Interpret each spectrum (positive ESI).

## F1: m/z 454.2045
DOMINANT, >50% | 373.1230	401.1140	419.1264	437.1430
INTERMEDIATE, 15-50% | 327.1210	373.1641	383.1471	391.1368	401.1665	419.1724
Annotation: No formula scored well. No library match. RT = 240 s

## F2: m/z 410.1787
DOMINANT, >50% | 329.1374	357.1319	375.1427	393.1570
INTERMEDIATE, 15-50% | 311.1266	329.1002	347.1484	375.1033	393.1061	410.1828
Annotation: Likely formula C20H24O8 ([M+NH4]+, ion C20H28NO8+). A better scan would help confirm this. Confidence 0.92. RT = 241 s.
Fragment ions: m/z 311.1266 C19H19O4+ (loss of CH9NO4); m/z 329.1002 C18H17O6+ (loss of C2H11NO2); m/z 329.1374 C19H21O5+ (loss of CH7NO3); m/z 347.1484 C19H23O6+ (loss of CH5NO2); m/z 357.1319 C20H21O6+ (loss of 2 H2O + NH3); m/z 375.1427 C20H23O7+ (loss of H2O + NH3); m/z 410.1828 precursor

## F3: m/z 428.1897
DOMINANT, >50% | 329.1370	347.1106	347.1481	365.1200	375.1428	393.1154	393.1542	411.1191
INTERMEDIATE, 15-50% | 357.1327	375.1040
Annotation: Likely formula C20H26O9 ([M+NH4]+, ion C20H30NO9+). Confidence 0.95. RT = 243 s.
Fragment ions: m/z 329.1370 C19H21O5+ (loss of CH9NO4); m/z 347.1106 C18H19O7+ (loss of C2H11NO2); m/z 347.1481 C19H23O6+ (loss of CH7NO3); m/z 357.1327 C20H21O6+ (loss of H9NO3); m/z 375.1428 C20H23O7+ (loss of 2 H2O + NH3); m/z 393.1542 C20H25O8+ (loss of H2O + NH3)

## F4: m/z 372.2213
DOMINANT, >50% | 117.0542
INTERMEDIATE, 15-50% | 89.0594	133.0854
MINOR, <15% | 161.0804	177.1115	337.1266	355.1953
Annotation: Tentatively COC(=O)COCCOCCOCCOCCOCCOCCO or a related isomer (C15H30O9, [M+NH4]+). Class: Carboxylic acids and derivatives. Confidence 0.52. RT = 244 s.
Fragment ions: m/z 89.0594 C4H9O2+; m/z 117.0542 C5H9O3+; m/z 133.0854 C6H13O3+; m/z 161.0804 C7H13O4+; m/z 177.1115 C8H17O4+; m/z 355.1953 C15H31O9+ (loss of NH3)
Possible structures for C15H30O9 [M+NH4]+ (probability): COC(=O)COCCOCCOCCOCCOCCOCCO (0.17); O=C(O)CCOCCOCCOCCOCCOCCOCCO (0.04); other (0.79)

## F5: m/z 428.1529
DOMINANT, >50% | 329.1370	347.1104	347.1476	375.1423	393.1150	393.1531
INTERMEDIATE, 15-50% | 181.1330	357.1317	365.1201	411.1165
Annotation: Likely formula C19H22O10 ([M+NH4]+, ion C19H26NO10+). Confidence 0.88. RT = 245 s.
Fragment ions: m/z 347.1104 C18H19O7+ (loss of CH7NO3); m/z 393.1150 C19H21O9+ (loss of H2O + NH3)

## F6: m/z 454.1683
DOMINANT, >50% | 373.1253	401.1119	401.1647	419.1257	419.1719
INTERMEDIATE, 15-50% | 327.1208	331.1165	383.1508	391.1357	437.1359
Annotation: Likely formula C21H24O10 ([M+NH4]+, ion C21H28NO10+). Confidence 0.85. RT = 246 s.
Fragment ions: m/z 327.1208 C19H19O5+; m/z 331.1165 C18H19O6+; m/z 373.1253 C20H21O7+ (loss of CH7NO3); m/z 391.1357 C20H23O8+ (loss of CH5NO2)

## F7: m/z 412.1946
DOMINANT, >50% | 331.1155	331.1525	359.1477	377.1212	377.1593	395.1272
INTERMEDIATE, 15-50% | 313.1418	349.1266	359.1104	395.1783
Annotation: Likely formula C20H26O8 ([M+NH4]+, ion C20H30NO8+). Confidence 0.93. RT = 251 s.
Fragment ions: m/z 313.1418 C19H21O4+ (loss of CH9NO4); m/z 331.1155 C18H19O6+ (loss of C2H11NO2); m/z 331.1525 C19H23O5+ (loss of CH7NO3); m/z 349.1266 C18H21O7+ (loss of C2H9NO); m/z 359.1477 C20H23O6+ (loss of 2 H2O + NH3); m/z 377.1593 C20H25O7+ (loss of H2O + NH3)

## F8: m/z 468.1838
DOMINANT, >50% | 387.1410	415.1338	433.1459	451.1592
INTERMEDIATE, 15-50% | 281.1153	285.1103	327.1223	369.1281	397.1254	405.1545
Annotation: Likely formula C22H26O10 ([M+NH4]+, ion C22H30NO10+). Confidence 0.86. RT = 257 s.
Fragment ions: m/z 285.1103 C17H17O4+; m/z 327.1223 C19H19O5+; m/z 387.1410 C21H23O7+ (loss of CH7NO3); m/z 397.1254 C22H21O7+ (loss of H9NO3); m/z 433.1459 C22H25O9+ (loss of H2O + NH3); m/z 451.1592 C22H27O10+ (loss of NH3)

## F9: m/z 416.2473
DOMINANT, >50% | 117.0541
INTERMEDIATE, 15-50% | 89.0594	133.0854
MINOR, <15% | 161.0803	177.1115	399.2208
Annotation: Tentatively COC(=O)COCCOCCOCCOCCOCCOCCOCCO or a related isomer (C17H34O10, [M+NH4]+). Class: Carboxylic acids and derivatives. Confidence 0.52. RT = 259 s.
Fragment ions: m/z 89.0594 C4H9O2+; m/z 117.0541 C5H9O3+; m/z 133.0854 C6H13O3+; m/z 161.0803 C7H13O4+; m/z 177.1115 C8H17O4+; m/z 399.2208 C17H35O10+ (loss of NH3)
Possible structures for C17H34O10 [M+NH4]+ (probability): COC(=O)COCCOCCOCCOCCOCCOCCOCCO (0.38); other (0.62)

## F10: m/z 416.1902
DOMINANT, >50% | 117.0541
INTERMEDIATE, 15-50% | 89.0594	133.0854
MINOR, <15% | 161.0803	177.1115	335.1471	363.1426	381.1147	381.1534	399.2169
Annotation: Tentative composition C19H30NO9+. Confidence 0.56. RT = 260 s.
Fragment ions: m/z 89.0594 C4H9O2+; m/z 117.0541 C5H9O3+; m/z 133.0854 C6H13O3+; m/z 161.0803 C7H13O4+; m/z 177.1115 C8H17O4+; m/z 335.1471 C18H23O6+ (loss of CH7NO3); m/z 363.1426 C19H23O7+ (loss of 2 H2O + NH3); m/z 381.1534 C19H25O8+ (loss of H2O + NH3)
Possible structures for C19H26O9 [M+NH4]+ (probability): COC(=O)COCCOCCOCCOCCOC(=O)C(=O)c1ccccc1 (0.31); other (0.69)

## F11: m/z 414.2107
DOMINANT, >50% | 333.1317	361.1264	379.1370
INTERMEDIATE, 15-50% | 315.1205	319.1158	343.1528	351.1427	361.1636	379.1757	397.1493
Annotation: Likely formula C20H28O8 ([M+NH4]+, ion C20H32NO8+). Confidence 0.96. RT = 262 s.
Fragment ions: m/z 315.1205 C18H19O5+ (loss of C2H13NO3); m/z 319.1158 C17H19O6+ (loss of C3H13NO2); m/z 333.1317 C18H21O6+ (loss of C2H11NO2); m/z 343.1528 C20H23O5+ (loss of H9NO3); m/z 351.1427 C18H23O7+ (loss of C2H9NO); m/z 361.1636 C20H25O6+ (loss of 2 H2O + NH3)

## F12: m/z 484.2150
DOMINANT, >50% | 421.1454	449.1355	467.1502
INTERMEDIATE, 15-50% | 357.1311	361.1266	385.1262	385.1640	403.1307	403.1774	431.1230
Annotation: Tentative composition C23H34NO10+. RT = 265 s

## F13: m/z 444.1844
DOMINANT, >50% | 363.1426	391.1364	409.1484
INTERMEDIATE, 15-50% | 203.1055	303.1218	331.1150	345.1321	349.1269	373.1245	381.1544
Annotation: Likely metal adduct ion. Confidence 0.53. RT = 266 s

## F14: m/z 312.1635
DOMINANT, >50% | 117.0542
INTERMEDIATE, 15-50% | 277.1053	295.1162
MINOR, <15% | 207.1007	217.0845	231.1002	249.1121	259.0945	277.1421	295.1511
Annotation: Likely formula C12H22O8 ([M+NH4]+, ion C12H26NO8+). Confidence 0.86. RT = 267 s.
Fragment ions: m/z 117.0542 C5H9O3+
Possible structures for C12H22O8 [M+NH4]+ (probability): COC(=O)COCCOCCOCCOCC(=O)OC (0.16); O=C(O)CCOCCOCCOCCOCCC(=O)O (0.06); other (0.78)

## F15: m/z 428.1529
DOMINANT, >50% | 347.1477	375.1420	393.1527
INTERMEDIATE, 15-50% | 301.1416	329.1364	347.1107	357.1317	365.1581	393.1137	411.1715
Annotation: Likely formula C19H22O10 ([M+NH4]+, ion C19H26NO10+). Confidence 0.88. RT = 273 s.
Fragment ions: m/z 301.1416 C18H21O4+; m/z 347.1107 C18H19O7+ (loss of CH7NO3)

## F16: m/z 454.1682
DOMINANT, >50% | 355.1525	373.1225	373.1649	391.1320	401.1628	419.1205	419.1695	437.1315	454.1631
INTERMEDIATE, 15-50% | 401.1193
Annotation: No formula scored well. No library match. RT = 274 s

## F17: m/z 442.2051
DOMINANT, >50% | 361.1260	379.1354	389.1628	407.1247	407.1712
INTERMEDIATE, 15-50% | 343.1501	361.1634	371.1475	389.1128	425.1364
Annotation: Composition C21H32NO9+; not identified further. A better scan would help confirm this. RT = 275 s

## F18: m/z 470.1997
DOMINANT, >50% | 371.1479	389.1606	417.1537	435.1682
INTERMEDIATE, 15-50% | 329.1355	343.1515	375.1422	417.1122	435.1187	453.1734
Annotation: Likely formula C22H28O10 ([M+NH4]+, ion C22H32NO10+). Confidence 0.92. RT = 276 s.
Fragment ions: m/z 343.1515 C20H23O5+; m/z 371.1479 C21H23O6+ (loss of CH9NO4); m/z 375.1422 C20H23O7+ (loss of C2H9NO3); m/z 417.1537 C22H25O8+ (loss of 2 H2O + NH3); m/z 453.1734 C22H29O10+ (loss of NH3)

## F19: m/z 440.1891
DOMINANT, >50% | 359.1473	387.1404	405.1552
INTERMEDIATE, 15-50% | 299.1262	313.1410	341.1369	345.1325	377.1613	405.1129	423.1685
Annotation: Composition C21H30NO9+; not identified further. Confidence 0.99. RT = 276 s.
Fragment ions: m/z 299.1262 C18H19O4+; m/z 313.1410 C19H21O4+; m/z 341.1369 C20H21O5+ (loss of CH9NO4); m/z 345.1325 C19H21O6+ (loss of C2H9NO3); m/z 359.1473 C20H23O6+ (loss of CH7NO3)

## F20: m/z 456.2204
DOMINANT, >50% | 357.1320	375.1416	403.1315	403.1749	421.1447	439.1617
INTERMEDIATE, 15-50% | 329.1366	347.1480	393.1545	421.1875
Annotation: Likely formula C22H30O9 ([M+NH4]+, ion C22H34NO9+). RT = 278 s

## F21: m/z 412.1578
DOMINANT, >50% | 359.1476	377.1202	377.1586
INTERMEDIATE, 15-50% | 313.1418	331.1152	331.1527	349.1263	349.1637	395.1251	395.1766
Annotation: Likely formula C19H22O9 ([M+NH4]+, ion C19H26NO9+). Confidence 0.89. RT = 279 s.
Fragment ions: m/z 331.1152 C18H19O6+ (loss of CH7NO3); m/z 349.1263 C18H21O7+ (loss of CH5NO2); m/z 377.1202 C19H21O8+ (loss of H2O + NH3)

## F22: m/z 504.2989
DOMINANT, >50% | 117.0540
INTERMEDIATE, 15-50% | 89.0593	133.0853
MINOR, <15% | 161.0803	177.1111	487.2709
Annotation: Likely COC(=O)COCCOCCOCCOCCOCCOCCOCCOCCOCCO (C21H42O12, [M+NH4]+). Class: Carboxylic acids and derivatives. Confidence 0.77. RT = 280 s.
Fragment ions: m/z 89.0593 C4H9O2+; m/z 117.0540 C5H9O3+; m/z 133.0853 C6H13O3+; m/z 161.0803 C7H13O4+; m/z 177.1111 C8H17O4+
Possible structures for C21H42O12 [M+NH4]+ (probability): COC(=O)COCCOCCOCCOCCOCCOCCOCCOCCOCCO (0.77); other (0.23)

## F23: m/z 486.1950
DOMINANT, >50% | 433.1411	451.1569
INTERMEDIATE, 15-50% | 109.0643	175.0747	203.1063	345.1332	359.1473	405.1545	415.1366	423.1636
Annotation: Tentative composition C22H32NO11+. Confidence 0.89. RT = 281 s.
Fragment ions: m/z 109.0643 C7H9O+; m/z 175.0747 C11H11O2+; m/z 203.1063 C13H15O2+; m/z 359.1473 C20H23O6+; m/z 415.1366 C22H23O8+ (loss of H9NO3); m/z 423.1636 C21H27O9+ (loss of CH5NO2); m/z 451.1569 C22H27O10+ (loss of H2O + NH3)

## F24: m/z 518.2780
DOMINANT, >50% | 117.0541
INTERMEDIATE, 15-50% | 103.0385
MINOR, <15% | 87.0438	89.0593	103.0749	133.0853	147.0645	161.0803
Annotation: Tentatively COC(=O)COCCOCCOCCOCCOCCOCCOCCOCCOCC(=O)O (C21H40O13, [M+NH4]+). Class: Carboxylic acids and derivatives. Confidence 0.67. RT = 283 s.
Fragment ions: m/z 87.0438 C4H7O2+; m/z 89.0593 C4H9O2+; m/z 103.0385 C4H7O3+; m/z 103.0749 C5H11O2+; m/z 117.0541 C5H9O3+; m/z 133.0853 C6H13O3+; m/z 147.0645 C6H11O4+; m/z 161.0803 C7H13O4+
Possible structures for C21H40O13 [M+NH4]+ (probability): COC(=O)COCCOCCOCCOCCOCCOCCOCCOCCOCC(=O)O (0.67); other (0.33)

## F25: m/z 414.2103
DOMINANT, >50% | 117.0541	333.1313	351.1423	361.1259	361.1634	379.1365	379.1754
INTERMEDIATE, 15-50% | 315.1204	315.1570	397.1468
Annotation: Likely formula C20H28O8 ([M+NH4]+, ion C20H32NO8+). Confidence 0.95. RT = 289 s.
Fragment ions: m/z 117.0541 C5H9O3+; m/z 315.1204 C18H19O5+ (loss of C2H13NO3); m/z 315.1570 C19H23O4+ (loss of CH9NO4); m/z 333.1313 C18H21O6+ (loss of C2H11NO2); m/z 351.1423 C18H23O7+ (loss of C2H9NO); m/z 361.1634 C20H25O6+ (loss of 2 H2O + NH3)

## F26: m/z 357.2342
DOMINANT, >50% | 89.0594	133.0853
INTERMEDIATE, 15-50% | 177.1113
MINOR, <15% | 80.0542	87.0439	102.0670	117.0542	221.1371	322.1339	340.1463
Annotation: By mass alone: 133.0853 C6H13O3+, 117.0542 C5H9O3+, 89.0594 C4H9O2+, 87.0439 C4H7O2+. Commonly read as 133.0853 (polyethylene glycol unit), 89.0594 (polyethylene glycol unit), though other structures fit. No formula scored well. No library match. RT = 291 s

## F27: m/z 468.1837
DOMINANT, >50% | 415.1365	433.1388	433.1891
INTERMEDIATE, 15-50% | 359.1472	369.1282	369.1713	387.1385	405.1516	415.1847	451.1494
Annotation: Likely metal adduct ion. Confidence 0.52. RT = 292 s

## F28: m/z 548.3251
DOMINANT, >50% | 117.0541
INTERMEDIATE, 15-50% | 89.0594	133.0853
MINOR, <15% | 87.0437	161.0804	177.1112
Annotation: Likely COC(=O)COCCOCCOCCOCCOCCOCCOCCOCCOCCOCCO (C23H46O13, [M+NH4]+). Class: Carboxylic acids and derivatives. Confidence 0.73. RT = 295 s.
Fragment ions: m/z 87.0437 C4H7O2+; m/z 89.0594 C4H9O2+; m/z 117.0541 C5H9O3+; m/z 133.0853 C6H13O3+; m/z 161.0804 C7H13O4+; m/z 177.1112 C8H17O4+
Possible structures for C23H46O13 [M+NH4]+ (probability): COC(=O)COCCOCCOCCOCCOCCOCCOCCOCCOCCOCCO (0.73); O=C(O)CCOCCOCCOCCOCCOCCOCCOCCOCCOCCOCCO (0.04); other (0.23)

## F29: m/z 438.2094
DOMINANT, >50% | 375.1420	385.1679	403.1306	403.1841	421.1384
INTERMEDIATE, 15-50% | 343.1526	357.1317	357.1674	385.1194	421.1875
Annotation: Likely formula C22H28O8 ([M+NH4]+, ion C22H32NO8+). Confidence 0.87. RT = 298 s.
Fragment ions: m/z 343.1526 C20H23O5+ (loss of C2H9NO3); m/z 357.1317 C20H21O6+ (loss of C2H11NO2); m/z 357.1674 C21H25O5+ (loss of CH7NO3); m/z 375.1420 C20H23O7+ (loss of C2H9NO)

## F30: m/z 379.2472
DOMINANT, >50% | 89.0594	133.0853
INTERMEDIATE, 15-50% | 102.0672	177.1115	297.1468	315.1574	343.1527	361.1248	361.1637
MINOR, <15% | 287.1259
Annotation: Tentative composition C22H35O5+. RT = 298 s

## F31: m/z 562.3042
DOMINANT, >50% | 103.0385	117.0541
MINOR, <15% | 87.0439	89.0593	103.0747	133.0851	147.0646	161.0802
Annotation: Tentatively COC(=O)COCCOCCOCCOCCOCCOCCOCCOCCOCCOCC(=O)O (C23H44O14, [M+NH4]+). Class: Carboxylic acids and derivatives. Confidence 0.63. RT = 299 s.
Fragment ions: m/z 87.0439 C4H7O2+; m/z 89.0593 C4H9O2+; m/z 103.0385 C4H7O3+; m/z 103.0747 C5H11O2+; m/z 117.0541 C5H9O3+; m/z 133.0851 C6H13O3+; m/z 147.0646 C6H11O4+; m/z 161.0802 C7H13O4+
Possible structures for C23H44O14 [M+NH4]+ (probability): COC(=O)COCCOCCOCCOCCOCCOCCOCCOCCOCCOCC(=O)O (0.63); other (0.37)

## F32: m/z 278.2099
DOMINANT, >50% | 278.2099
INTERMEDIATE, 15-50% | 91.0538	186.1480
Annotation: Likely formula C17H28NO2 ([M]+, ion C17H28NO2+). Confidence 0.91. RT = 299 s.
Fragment ions: m/z 91.0538 C7H7+; m/z 186.1480 C10H20NO2+ (loss of C7H8); m/z 278.2099 precursor
Possible structures (probability): C[N+](C)(CCCCCCCC(=O)O)Cc1ccccc1 as [M]+ (in silico) (0.18); 10-(benzylamino)decanoic acid, O=C(O)CCCCCCCCCNCc1ccccc1 as [M+H]+ (0.04); other (0.78)

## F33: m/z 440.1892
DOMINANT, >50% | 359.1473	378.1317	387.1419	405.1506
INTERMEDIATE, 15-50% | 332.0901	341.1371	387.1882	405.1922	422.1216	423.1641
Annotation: Composition C21H30NO9+; not identified further. Confidence 0.99. RT = 300 s.
Fragment ions: m/z 341.1371 C20H21O5+ (loss of CH9NO4); m/z 359.1473 C20H23O6+ (loss of CH7NO3); m/z 387.1419 C21H23O7+ (loss of 2 H2O + NH3); m/z 387.1882 C18H29NO8+•; m/z 423.1641 C21H27O9+ (loss of NH3)

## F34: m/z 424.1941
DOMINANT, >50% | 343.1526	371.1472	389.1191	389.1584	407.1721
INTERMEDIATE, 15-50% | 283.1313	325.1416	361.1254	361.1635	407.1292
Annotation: Likely formula C21H26O8 ([M+NH4]+, ion C21H30NO8+). Confidence 0.94. RT = 301 s.
Fragment ions: m/z 283.1313 C18H19O3+; m/z 325.1416 C20H21O4+ (loss of CH9NO4); m/z 343.1526 C20H23O5+ (loss of CH7NO3); m/z 361.1254 C19H21O7+ (loss of C2H9NO); m/z 361.1635 C20H25O6+ (loss of CH5NO2); m/z 371.1472 C21H23O6+ (loss of 2 H2O + NH3); m/z 389.1584 C21H25O7+ (loss of H2O + NH3)

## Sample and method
Source given for the study: environmental samples
MS platform: Q Exactive
Preparation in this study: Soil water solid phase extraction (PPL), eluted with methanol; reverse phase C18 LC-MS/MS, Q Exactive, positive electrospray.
Setting: Amazon rain-forest soil
Material: soil dissolved organic matter
Extract: solid phase extraction (PPL), methanol
Method: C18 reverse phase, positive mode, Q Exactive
Study: Soil DOM
